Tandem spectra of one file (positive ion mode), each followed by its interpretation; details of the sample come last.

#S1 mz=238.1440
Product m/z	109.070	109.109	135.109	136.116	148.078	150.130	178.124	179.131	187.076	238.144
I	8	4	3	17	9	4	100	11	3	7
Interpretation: Ion C13H20NO3+, likely [M+H]+ of C13H19NO3; structure open. This scan alone may not settle the call. Estimated probability 0.81. Retention 4.6 min.
Peaks:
148.078 = C9H10NO+ loss of C4H10O2
178.124 = C11H16NO+ loss of C2H4O2
179.131 = C11H17NO+•
238.144 = C13H20NO3+ (precursor)

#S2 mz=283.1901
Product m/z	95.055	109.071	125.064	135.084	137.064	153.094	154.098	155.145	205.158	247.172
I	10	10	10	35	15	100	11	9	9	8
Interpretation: Ion formula C16H27O4+; adduct and structure open. Much of the strong signal is not assigned to this ion. Retention 4.7 min.

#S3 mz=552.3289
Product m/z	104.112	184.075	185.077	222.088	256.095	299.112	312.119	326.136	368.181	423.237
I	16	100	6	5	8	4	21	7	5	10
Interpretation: Tentatively the lipid LPC 18:2;O2 (C26H50NO9P, [M+H]+). Estimated probability 0.89. Retention 5.0 min.
Peaks:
184.075 = C5H15NO4P+
256.095 = C8H19NO6P+
326.136 = C12H25NO7P+

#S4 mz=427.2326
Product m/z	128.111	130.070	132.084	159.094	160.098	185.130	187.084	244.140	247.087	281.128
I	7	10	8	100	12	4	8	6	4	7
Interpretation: Ion formula probably C23H31N4O4+. Much of the strong signal is not assigned to this ion. Retention 5.0 min.

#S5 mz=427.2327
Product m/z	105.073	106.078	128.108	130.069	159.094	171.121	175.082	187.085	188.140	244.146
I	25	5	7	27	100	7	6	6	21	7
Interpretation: Ion formula probably C23H31N4O4+. Much of the strong signal is not assigned to this ion. Retention 5.0 min.

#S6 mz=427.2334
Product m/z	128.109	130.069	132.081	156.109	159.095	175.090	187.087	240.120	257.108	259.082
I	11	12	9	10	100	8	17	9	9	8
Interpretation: Ion formula probably C23H31N4O4+. This scan alone may not settle the call. Much of the strong signal is not assigned to this ion. Retention 5.2 min.

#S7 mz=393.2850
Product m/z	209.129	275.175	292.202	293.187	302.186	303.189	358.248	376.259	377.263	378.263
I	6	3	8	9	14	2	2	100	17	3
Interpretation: [M+NH4]+ of C21H33N3O3; best candidate, uncertain: CC(C)(C)C(=O)Nc1cc(NC(=O)C(C)(C)C)cc(NC(=O)C(C)(C)C)c1. Likely class: Benzene and substituted derivatives. Estimated probability 0.67. Retention 5.2 min.
Ranked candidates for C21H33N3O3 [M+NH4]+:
CC(C)(C)C(=O)Nc1cc(NC(=O)C(C)(C)C)cc(NC(=O)C(C)(C)C)c1: 67%
N-[3,5-bis(2-methylbutanoylamino)phenyl]-2-methylbutanamide, CCC(C)C(=O)Nc1cc(NC(=O)C(C)CC)cc(NC(=O)C(C)CC)c1: 5%
something else: 28%
Peaks:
209.129 = C11H17N2O2+
292.202 = C16H26N3O2+
293.187 = C16H25N2O3+
376.259 = C21H34N3O3+ loss of NH3

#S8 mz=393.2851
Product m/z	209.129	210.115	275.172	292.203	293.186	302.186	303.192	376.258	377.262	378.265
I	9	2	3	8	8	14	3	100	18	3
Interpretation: Ion formula probably C21H37N4O3+. This scan alone may not settle the call. Retention 5.2 min.

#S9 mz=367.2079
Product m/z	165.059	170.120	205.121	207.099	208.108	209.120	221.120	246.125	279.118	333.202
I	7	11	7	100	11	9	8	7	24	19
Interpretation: Ion formula probably C18H32NaO6+. This scan alone may not settle the call. Estimated probability 0.80. Retention 5.3 min.
Peaks:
205.121 = C11H18NaO2+
207.099 = C10H16NaO3+

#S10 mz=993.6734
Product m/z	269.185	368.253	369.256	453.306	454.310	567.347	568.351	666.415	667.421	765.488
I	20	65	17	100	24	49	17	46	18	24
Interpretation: Ion C49H89N10O11+, likely [M+H]+ of C49H88N10O11; structure open. Estimated probability 0.78. Retention 5.6 min.

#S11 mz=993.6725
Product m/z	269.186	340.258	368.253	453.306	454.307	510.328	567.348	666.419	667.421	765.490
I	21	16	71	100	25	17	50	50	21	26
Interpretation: Ion C49H89N10O11+, likely [M+H]+ of C49H88N10O11; structure open. Estimated probability 0.78. Retention 5.7 min.

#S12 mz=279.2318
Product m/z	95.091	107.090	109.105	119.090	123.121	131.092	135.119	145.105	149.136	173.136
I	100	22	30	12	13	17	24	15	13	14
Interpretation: Ion formula C18H31O2+; adduct and structure open. This scan alone may not settle the call. Much of the strong signal is not assigned to this ion. Retention 6.0 min.

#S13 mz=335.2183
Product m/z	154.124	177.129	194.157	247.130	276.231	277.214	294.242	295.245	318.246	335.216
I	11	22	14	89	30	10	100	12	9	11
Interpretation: Ion formula C18H32NaO4+; adduct and structure open. Retention 6.1 min.

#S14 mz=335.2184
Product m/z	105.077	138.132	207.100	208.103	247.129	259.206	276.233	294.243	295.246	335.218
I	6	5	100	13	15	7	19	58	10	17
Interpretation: Ion formula probably C18H32NaO4+. This scan alone may not settle the call. Retention 6.2 min.

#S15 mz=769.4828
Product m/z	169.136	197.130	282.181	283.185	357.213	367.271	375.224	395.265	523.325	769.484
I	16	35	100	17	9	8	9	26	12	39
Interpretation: Ion formula probably C36H65N8O10+. Estimated probability 0.60. Retention 6.7 min.
Peaks:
197.130 = C10H17N2O2+
769.484 = C36H65N8O10+ (precursor)

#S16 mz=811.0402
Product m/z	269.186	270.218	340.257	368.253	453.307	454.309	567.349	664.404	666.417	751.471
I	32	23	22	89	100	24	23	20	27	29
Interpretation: No confident match or formula. Retention 8.3 min.

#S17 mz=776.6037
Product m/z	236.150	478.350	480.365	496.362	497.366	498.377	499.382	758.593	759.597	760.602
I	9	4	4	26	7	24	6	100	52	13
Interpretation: Ion C46H82NO8+, likely [M+H]+ of C46H81NO8; structure open. Likely class: Glycerolipids. This scan alone may not settle the call. Estimated probability 0.80. Retention 8.5 min.
Peaks:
236.150 = C10H22NO5+
496.362 = C28H50NO6+
498.377 = C32H50O4+•
758.593 = C46H80NO7+ loss of H2O

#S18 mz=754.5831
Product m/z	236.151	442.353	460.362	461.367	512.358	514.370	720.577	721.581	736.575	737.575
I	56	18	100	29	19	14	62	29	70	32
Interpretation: Ion C43H80NO9+, likely [M+H]+ of C43H79NO9; structure open. Likely class: Sphingolipids. This scan alone may not settle the call. Estimated probability 0.89. Retention 8.6 min.
Peaks:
236.151 = C10H22NO5+
442.353 = C25H48NO5+
460.362 = C25H50NO6+
512.358 = C28H50NO7+
736.575 = C43H78NO8+ loss of H2O

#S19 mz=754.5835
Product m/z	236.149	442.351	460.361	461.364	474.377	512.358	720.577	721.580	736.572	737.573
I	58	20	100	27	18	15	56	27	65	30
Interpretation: Ion formula probably C43H80NO9+. This scan alone may not settle the call. Retention 8.6 min.

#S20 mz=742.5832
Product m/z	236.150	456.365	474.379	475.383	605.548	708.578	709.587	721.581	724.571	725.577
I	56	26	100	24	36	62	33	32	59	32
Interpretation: Ion formula probably C42H80NO9+. Retention 8.8 min.

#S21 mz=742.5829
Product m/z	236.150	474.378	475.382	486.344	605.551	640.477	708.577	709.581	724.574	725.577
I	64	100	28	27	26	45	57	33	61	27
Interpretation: Ion formula probably C42H80NO9+. Retention 8.8 min.
Peaks:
236.150 = C10H22NO5+
474.378 = C26H52NO6+
486.344 = C26H48NO7+
605.551 = C39H73O4+
724.574 = C42H78NO8+ loss of H2O

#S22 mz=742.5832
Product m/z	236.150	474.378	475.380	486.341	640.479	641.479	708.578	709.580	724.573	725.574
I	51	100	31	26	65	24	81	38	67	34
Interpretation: Ion formula probably C42H80NO9+. This scan alone may not settle the call. Retention 8.9 min.

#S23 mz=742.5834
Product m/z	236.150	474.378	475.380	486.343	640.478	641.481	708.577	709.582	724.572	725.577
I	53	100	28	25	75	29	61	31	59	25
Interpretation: Ion formula probably C42H80NO9+. Retention 8.9 min.
Peaks:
236.150 = C10H22NO5+
474.378 = C26H52NO6+
486.343 = C26H48NO7+
640.478 = C36H66NO8+
724.572 = C42H78NO8+ loss of H2O

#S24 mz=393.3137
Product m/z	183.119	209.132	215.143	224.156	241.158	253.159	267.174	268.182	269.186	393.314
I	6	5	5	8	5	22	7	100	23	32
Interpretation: Ion formula probably C28H41O+. This scan alone may not settle the call. Estimated probability 0.84. Retention 9.0 min.
Ranked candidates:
Ergosta-4,6,8(14),22-tetraen-3-one, CC(C)C(C)C=CC(C)C1CCC2=C3C=CC4=CC(=O)CCC4(C)C3CCC21C as [M+H]+: 18%
Ergosterol peroxide, CC(C)C(C)C=CC(C)C1CCC2C1(C)CCC1C23C=CC2(CC(O)CCC12C)OO3 as [M+H-2H2O]+: 15%
something else: 67%
Peaks:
209.132 = C16H17+
215.143 = C15H19O+
253.159 = C18H21O+
268.182 = C19H24O+•
393.314 = C28H41O+ (precursor)

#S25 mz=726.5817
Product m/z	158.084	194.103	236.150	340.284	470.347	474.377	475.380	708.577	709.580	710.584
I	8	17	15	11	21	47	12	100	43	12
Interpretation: Candidate ion formulas, none certain: C42H81NO6P+, score 0.32. Mass differences fit H2O to 708.577. Retention 9.0 min.

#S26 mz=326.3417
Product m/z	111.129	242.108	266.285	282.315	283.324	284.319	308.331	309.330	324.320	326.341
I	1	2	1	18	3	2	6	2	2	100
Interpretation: Ion C21H44NO+, likely [M+H]+ of C21H43NO; structure open. Estimated probability 0.83. Retention 9.1 min.
Peaks:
266.285 = C18H36N+ loss of C3H8O
282.315 = C19H40N+ loss of C2H4O
308.331 = C21H42N+ loss of H2O
326.341 = C21H44NO+ (precursor)

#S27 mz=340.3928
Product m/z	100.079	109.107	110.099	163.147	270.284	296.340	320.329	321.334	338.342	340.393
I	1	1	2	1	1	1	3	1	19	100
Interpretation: Ion formula probably C23H50N+. This scan alone may not settle the call. Retention 9.1 min.

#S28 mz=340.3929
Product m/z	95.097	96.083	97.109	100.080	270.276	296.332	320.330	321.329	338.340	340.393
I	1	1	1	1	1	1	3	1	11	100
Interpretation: Ion formula probably C23H50N+. This scan alone may not settle the call. Retention 9.1 min.

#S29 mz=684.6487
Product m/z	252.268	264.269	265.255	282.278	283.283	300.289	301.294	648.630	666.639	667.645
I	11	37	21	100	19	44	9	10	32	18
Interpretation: Tentatively the lipid Cer 42:0;O4 (C42H85NO5, [M+H]+). Estimated probability 0.53. Retention 9.2 min.
Peaks:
252.268 = C17H34N+
264.269 = C18H34N+
265.255 = C18H33O+
282.278 = C18H36NO+
648.630 = C42H82NO3+ loss of 2 H2O
666.639 = C42H84NO4+ loss of H2O

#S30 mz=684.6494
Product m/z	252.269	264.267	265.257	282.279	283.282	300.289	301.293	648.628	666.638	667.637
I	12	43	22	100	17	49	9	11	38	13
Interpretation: Tentatively the lipid Cer 42:0;O4 (C42H85NO5, [M+H]+). Estimated probability 0.53. Retention 9.3 min.
Peaks:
252.269 = C17H34N+
282.279 = C18H36NO+
300.289 = C18H38NO2+
648.628 = C42H82NO3+ loss of 2 H2O
666.638 = C42H84NO4+ loss of H2O

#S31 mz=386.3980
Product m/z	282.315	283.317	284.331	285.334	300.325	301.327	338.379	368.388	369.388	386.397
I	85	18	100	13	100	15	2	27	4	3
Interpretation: Ion C24H52NO2+, likely [M+H]+ of C24H51NO2; structure open. Estimated probability 0.72. Retention 9.4 min.
Peaks:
282.315 = C19H40N+
284.331 = C19H42N+
368.388 = C24H50NO+ loss of H2O

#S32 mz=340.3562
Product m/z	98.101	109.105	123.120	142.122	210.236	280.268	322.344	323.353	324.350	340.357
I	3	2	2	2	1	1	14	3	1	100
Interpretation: Ion formula C22H46NO+; adduct and structure open. Retention 9.4 min.

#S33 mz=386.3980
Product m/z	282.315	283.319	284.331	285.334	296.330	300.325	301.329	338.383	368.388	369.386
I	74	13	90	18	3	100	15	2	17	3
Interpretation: Ion C24H52NO2+, likely [M+H]+ of C24H51NO2; structure open. Estimated probability 0.72. Retention 9.4 min.
Peaks:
282.315 = C19H40N+
284.331 = C19H42N+
368.388 = C24H50NO+ loss of H2O

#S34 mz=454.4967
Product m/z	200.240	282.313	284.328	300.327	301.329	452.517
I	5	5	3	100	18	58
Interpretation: Ion formula probably C30H64NO+. Estimated probability 0.81. Retention 9.5 min.
Peaks:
200.240 = C13H30N+
300.327 = C19H42NO+

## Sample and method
Organism or sample type: Trachymyrmex septentrionalis fungus garden with Trichoderma
MS platform: impact
Run details: material: fungus garden; extract: dichloromethane-methanol 2:1; treatment: Trichoderma sp. JKS1879
Data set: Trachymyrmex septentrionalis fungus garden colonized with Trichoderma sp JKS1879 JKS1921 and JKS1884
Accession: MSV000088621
